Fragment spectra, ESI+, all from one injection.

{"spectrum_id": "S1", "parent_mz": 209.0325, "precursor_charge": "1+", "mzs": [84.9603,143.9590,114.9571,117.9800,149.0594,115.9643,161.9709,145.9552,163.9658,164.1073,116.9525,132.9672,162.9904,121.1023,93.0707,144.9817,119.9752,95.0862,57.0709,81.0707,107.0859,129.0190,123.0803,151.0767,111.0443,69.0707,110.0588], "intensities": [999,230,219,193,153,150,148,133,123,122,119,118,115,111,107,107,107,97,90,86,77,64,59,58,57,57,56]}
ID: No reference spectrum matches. Formula: undetermined. Fragments with one fitting formula: 129.0190 C5H5O4+. RT 18.5 min. Energy setting: 30.

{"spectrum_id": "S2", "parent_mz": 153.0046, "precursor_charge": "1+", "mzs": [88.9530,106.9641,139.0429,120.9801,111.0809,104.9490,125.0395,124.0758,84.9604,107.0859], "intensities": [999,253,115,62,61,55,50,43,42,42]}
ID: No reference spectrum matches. Formula: undetermined. Mass differences fit C2H6O to 106.9641. RT 18.6 min. Energy setting: 30.

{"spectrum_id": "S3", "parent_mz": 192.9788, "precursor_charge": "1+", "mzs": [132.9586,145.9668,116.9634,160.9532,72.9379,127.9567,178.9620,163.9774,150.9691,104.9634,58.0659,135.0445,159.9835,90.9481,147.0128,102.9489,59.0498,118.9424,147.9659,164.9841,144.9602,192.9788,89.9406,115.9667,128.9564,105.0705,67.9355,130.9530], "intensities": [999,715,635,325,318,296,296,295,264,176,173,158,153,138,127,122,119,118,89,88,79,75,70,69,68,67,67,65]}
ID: Reads as inorganic or metal-containing ion. RT 18.6 min. Energy setting: 30.

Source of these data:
Sample origin: Homo sapiens
Mass spectrometer: Agilent 6545 QTOF
Preparation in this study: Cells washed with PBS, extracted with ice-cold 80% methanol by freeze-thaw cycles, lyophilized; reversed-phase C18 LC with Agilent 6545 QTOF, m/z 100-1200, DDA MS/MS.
Strain: MDA-MB-231
Extract: 80% methanol
Material: breast cancer cells
Genotype: control (empty vector)
Sample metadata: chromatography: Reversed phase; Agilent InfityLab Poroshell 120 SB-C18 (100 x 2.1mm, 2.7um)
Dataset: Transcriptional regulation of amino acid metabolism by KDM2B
